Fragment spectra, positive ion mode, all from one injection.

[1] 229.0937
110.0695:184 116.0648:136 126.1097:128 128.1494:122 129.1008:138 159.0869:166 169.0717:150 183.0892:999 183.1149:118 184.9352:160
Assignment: Losses from the precursor: CH2O2 to 183.0892. Formula: undetermined. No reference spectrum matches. Retention time: 202 s.

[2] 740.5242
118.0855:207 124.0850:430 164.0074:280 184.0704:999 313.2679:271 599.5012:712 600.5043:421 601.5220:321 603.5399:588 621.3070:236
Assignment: The ion is C41H75NO8P+. This scan alone may not settle the call. Retention time: 554 s.

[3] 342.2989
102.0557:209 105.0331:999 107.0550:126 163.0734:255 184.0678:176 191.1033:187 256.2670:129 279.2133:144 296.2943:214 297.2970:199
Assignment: Tentative composition C20H40NO3+. Some main peaks are unassigned, so the spectrum may be mixed. Retention time: 398 s.

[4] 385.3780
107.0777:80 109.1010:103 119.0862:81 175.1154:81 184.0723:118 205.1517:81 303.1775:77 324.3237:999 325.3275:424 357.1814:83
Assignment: By mass alone: 119.0862 C9H11+, 109.1010 C8H13+. Formula: undetermined. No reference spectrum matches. Retention time: 451 s.

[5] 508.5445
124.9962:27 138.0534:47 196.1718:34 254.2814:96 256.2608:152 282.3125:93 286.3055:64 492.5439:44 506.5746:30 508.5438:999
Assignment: Ranked ion formulas (unconfirmed): C34H70NO+ (score 0.31, explains 37%). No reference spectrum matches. Retention time: 533 s.

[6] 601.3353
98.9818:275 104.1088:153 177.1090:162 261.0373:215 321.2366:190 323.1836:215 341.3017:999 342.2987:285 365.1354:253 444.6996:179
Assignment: Tentative composition C27H54O12P+. This scan alone may not settle the call. Retention time: 406 s.

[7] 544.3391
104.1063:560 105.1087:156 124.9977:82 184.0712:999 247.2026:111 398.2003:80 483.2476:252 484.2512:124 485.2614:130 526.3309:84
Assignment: A weak lead: LPC 20:4, C28H50NO7P, [M+H]+. Estimated probability 0.58. Retention time: 396 s.
Peak assignments: 104.1063 C5H14NO+; 485.2614 C25H42O7P+ (loss of C3H9N); 526.3309 C28H49NO6P+ (loss of H2O)

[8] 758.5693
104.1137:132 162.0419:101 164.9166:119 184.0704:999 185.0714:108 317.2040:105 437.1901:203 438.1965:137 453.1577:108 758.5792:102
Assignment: Tentative composition C42H81NO8P+. This scan alone may not settle the call. Retention time: 351 s.

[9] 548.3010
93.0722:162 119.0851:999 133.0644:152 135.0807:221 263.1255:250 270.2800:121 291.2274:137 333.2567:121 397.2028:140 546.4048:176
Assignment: By mass alone: 135.0807 C9H11O+, 119.0851 C9H11+. Formula: undetermined. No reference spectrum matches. Retention time: 484 s.

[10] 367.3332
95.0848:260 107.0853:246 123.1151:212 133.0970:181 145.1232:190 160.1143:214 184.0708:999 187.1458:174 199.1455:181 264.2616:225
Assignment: By mass alone: 107.0853 C8H11+, 95.0848 C7H11+. Formula: undetermined. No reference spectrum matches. Retention time: 521 s.

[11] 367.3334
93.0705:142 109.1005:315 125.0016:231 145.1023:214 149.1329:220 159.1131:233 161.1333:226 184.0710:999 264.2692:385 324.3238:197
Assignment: By mass alone: 149.1329 C11H17+, 109.1005 C8H13+, 93.0705 C7H9+. Formula: undetermined. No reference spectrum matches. Retention time: 520 s.

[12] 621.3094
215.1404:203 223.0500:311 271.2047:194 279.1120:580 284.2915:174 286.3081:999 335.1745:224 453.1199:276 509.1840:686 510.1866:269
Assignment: Likely formula C33H50O7P2 ([M+H]+, ion C33H51O7P2+). This scan alone may not settle the call. Estimated probability 0.88. Retention time: 563 s.
Peak assignments: 271.2047 C19H27O+; 453.1199 C21H27O7P2+ (loss of C12H24); 509.1840 C25H35O7P2+ (loss of C8H16)
Possible structures for C33H50O7P2 [M+H]+ (probability): CC(C)(C)c1ccc(OP2OCC3(CO2)COP(=O)(Oc2ccc(C(C)(C)C)cc2C(C)(C)C)OC3)c(C(C)(C)C)c1 (0.36); other (0.64)

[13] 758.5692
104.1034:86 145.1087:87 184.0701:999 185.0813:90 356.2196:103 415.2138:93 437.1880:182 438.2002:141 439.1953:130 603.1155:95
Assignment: Tentative composition C42H81NO8P+. This scan alone may not settle the call. Retention time: 349 s.

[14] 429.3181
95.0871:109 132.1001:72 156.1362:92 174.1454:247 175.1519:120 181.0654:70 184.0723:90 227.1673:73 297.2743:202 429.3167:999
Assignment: Formula: undetermined. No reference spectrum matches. Retention time: 441 s.

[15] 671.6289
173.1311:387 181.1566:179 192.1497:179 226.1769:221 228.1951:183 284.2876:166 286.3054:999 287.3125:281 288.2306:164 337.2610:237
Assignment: Formula: undetermined. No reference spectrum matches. Retention time: 514 s.

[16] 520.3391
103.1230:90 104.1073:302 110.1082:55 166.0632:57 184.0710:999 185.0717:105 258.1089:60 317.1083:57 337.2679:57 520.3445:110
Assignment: Likely formula C26H50NO7P ([M+H]+, ion C26H51NO7P+). Class: Glycerophospholipids. Estimated probability 0.98. Retention time: 374 s.
Peak assignments: 104.1073 C5H14NO+; 166.0632 C5H13NO3P+; 258.1089 C8H21NO6P+

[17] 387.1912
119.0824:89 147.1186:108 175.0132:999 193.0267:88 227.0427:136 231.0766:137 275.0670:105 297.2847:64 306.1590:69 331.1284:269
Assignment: Losses from the precursor: C4H8 to 331.1284. Formula: undetermined. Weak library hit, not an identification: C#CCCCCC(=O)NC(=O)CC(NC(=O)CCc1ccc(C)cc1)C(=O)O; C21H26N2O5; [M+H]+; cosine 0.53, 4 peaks. Retention time: 363 s.

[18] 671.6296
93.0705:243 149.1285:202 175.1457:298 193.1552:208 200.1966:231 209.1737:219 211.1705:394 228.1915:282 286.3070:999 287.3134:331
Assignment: By mass alone: 93.0705 C7H9+. Formula: undetermined. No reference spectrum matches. Retention time: 524 s.

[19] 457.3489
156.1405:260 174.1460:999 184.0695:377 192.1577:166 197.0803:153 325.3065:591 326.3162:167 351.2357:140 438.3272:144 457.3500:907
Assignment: Losses from the precursor: C5H8O4 to 325.3065. Formula: undetermined. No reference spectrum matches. Retention time: 474 s.

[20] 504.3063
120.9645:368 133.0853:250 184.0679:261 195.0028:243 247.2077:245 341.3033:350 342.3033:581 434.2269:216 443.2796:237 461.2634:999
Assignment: Tentative composition C23H48NNaO7P+. This scan alone may not settle the call. Retention time: 427 s.

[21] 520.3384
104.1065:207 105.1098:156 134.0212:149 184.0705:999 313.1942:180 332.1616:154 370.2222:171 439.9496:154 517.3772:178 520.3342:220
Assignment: Tentative composition C26H51NO7P+. This scan alone may not settle the call. Retention time: 358 s.

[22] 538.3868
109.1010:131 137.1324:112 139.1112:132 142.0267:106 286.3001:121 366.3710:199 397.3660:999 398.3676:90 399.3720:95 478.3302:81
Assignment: Likely formula C27H56NO7P ([M+H]+, ion C27H57NO7P+). Class: Glycerophospholipids. This scan alone may not settle the call. Estimated probability 0.70. Retention time: 508 s.
Peak assignments: 109.1010 C8H13+; 137.1324 C10H17+; 139.1112 C9H15O+; 142.0267 C2H9NO4P+; 366.3710 C24H48NO+ (loss of C3H9O6P); 397.3660 C25H49O3+ (loss of C2H8NO4P); 478.3302 C24H49NO6P+ (loss of C3H8O)

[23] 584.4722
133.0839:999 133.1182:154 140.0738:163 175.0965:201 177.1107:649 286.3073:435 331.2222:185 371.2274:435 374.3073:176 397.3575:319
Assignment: Tentative composition C30H66NO9+. This scan alone may not settle the call. Retention time: 478 s.

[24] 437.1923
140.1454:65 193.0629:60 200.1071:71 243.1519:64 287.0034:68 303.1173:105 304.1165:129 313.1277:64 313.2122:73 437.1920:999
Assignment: Tentative composition C24H30NaO6+. Another ion of the same compound would help confirm this. Retention time: 340 s.

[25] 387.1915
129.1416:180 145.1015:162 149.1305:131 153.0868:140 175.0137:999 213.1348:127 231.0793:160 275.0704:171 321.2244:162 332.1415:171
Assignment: By mass alone: 145.1015 C11H13+. Formula: undetermined. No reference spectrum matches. Retention time: 362 s.

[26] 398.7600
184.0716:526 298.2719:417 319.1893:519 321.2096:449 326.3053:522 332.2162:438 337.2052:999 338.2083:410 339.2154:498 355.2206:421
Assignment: Formula: undetermined. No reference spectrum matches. Retention time: 448 s.

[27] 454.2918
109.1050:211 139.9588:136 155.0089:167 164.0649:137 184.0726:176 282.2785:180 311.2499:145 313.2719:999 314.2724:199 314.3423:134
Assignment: Tentative composition C21H45NO7P+. Retention time: 384 s.

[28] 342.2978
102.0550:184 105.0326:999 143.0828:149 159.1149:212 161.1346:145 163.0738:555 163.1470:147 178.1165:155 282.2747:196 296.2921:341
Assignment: Tentative composition C20H40NO3+. Some main peaks are unassigned, so the spectrum may be mixed. Retention time: 399 s.

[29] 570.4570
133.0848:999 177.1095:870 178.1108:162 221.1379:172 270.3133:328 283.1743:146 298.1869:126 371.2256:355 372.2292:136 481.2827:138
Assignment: Formula: undetermined. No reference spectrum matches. Retention time: 456 s.

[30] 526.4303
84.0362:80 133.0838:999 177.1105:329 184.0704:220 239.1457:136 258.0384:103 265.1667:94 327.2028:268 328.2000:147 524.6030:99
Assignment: Tentative composition C27H60NO8+. This scan alone may not settle the call. Some main peaks are unassigned, so the spectrum may be mixed. Retention time: 458 s.

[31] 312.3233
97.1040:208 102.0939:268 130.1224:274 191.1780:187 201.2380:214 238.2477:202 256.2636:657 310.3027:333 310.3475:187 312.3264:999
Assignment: Tentative composition C20H42NO+. Some main peaks are unassigned, so the spectrum may be mixed. Retention time: 539 s.

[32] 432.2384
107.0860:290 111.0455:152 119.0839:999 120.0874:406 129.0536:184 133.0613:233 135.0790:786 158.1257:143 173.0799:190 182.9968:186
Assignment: Tentative composition C24H34NO6+. This scan alone may not settle the call. Retention time: 309 s.

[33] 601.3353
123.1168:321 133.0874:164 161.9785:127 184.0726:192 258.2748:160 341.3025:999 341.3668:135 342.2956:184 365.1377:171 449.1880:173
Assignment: A weak lead: LPI 18:0, C27H53O12P, [M+H]+. This scan alone may not settle the call. Estimated probability 0.53. Retention time: 401 s.
Peak assignments: 123.1168 C9H15+; 161.9785 C4H2O7+•; 341.3025 C21H41O3+

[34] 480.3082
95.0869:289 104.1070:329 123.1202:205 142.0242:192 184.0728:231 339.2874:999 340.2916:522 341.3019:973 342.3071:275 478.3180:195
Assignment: The ion is C23H47NO7P+. This scan alone may not settle the call. Estimated probability 0.96. Retention time: 407 s.
Peak assignments: 104.1070 C5H14NO+; 339.2874 C21H39O3+ (loss of C2H8NO4P); 341.3019 C21H41O3+ (loss of C2H6NO4P)

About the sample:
Study organism: Homo sapiens
MS platform: maXis
Sample metadata: dose: pH 8
Study: WinCF pH Experiment Dec 2015
Accession: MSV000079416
